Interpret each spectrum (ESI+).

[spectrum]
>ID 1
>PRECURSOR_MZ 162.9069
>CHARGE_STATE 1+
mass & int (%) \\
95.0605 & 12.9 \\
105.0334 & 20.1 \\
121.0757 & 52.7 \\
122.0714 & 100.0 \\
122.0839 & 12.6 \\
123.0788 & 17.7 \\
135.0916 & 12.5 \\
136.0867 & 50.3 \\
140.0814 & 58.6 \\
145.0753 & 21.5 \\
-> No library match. No formula scored well. It comes off at 560 s.

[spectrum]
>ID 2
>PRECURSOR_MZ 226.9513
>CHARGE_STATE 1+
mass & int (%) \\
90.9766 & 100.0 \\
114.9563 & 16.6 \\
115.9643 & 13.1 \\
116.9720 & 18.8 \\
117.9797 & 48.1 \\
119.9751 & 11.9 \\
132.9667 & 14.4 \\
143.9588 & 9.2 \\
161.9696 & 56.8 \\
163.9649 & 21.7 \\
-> Likely inorganic or metal-containing ion. It comes off at 561 s.

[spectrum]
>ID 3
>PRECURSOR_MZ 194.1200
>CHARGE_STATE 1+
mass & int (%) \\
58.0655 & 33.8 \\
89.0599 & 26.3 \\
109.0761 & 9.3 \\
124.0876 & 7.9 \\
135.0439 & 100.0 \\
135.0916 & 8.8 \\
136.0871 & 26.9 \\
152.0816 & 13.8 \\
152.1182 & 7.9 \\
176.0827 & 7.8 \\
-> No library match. No formula scored well. Fragments with one fitting formula: 89.0599 C4H9O2+, 58.0655 C3H8N+. It comes off at 562 s.

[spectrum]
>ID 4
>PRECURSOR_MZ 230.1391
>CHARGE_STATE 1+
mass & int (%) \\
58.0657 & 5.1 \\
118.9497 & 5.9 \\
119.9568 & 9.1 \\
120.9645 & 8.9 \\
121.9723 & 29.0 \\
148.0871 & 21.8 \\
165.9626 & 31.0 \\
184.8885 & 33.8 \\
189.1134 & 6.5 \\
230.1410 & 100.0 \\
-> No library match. No formula scored well. Fragments with one fitting formula: 148.0871 C8H10N3+, 58.0657 C3H8N+. It comes off at 562 s.

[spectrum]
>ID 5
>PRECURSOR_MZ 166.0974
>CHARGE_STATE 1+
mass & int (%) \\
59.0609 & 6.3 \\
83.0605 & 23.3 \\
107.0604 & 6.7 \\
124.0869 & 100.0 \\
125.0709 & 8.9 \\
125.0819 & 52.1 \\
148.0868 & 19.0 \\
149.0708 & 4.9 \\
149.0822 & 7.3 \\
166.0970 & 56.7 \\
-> C8H12N3O+; most likely C8H11N3O as [M+H]+. No structure assigned. It comes off at 562 s.
Possible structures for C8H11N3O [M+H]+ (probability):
  N-(2,5-dimethylpyrimidin-4-yl)acetamide, CC(=O)Nc1nc(C)ncc1C (in silico) (9%)
  CC(=O)Nc1cnc(C)nc1C (in silico) (4%)
  CC(=O)Nc1nc(C)cnc1C (in silico) (4%)
  something else (83%)
Assigned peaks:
  166.0970: C8H12N3O+ (precursor)
  149.0708: C8H9N2O+
  148.0868: C8H10N3+
  125.0709: C6H9N2O+
  124.0869: C6H10N3+
  107.0604: C6H7N2+
  83.0605: C4H7N2+
  59.0609: C2H7N2+

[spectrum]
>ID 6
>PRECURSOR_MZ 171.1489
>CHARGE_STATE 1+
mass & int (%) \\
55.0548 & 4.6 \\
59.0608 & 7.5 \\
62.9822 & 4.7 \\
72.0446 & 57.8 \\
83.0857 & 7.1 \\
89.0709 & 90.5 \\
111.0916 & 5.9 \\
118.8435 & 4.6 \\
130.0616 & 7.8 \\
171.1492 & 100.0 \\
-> C9H19N2O+; most likely C9H18N2O as [M+H]+. No structure assigned. It comes off at 566 s.
Possible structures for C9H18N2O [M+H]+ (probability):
  3-Cyclohexyl-1,1-dimethylurea, CN(C)C(=O)NC1CCCCC1 (28%)
  something else (72%)
Assigned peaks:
  171.1492: C9H19N2O+ (precursor)
  111.0916: C6H11N2+
  89.0709: C3H9N2O+
  83.0857: C6H11+
  72.0446: C3H6NO+
  59.0608: C2H7N2+
  55.0548: C4H7+

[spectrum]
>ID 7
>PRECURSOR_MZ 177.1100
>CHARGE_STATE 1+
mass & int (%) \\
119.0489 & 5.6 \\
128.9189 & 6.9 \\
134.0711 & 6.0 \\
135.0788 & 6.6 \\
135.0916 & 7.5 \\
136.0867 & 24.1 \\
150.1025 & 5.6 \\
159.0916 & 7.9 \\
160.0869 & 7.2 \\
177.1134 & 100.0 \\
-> Tentative composition C11H14NO+. What was isolated is the M+1 isotope of that ion. It comes off at 571 s.

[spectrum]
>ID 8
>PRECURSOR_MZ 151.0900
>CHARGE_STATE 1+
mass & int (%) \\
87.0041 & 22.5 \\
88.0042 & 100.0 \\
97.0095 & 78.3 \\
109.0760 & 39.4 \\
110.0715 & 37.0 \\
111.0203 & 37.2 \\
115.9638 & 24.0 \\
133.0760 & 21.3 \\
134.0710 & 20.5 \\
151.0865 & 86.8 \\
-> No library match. No formula scored well. It comes off at 573 s.

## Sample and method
Organism: Homo sapiens
Mass spectrometer: Q Exactive
Preparation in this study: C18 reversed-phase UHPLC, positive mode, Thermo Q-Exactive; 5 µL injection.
Sample metadata: time: 16:00; method: C18 reversed-phase, positive mode, Q Exactive
Study: SEED - - part 1 Jan 2018
Tags: SEED, Human
Repository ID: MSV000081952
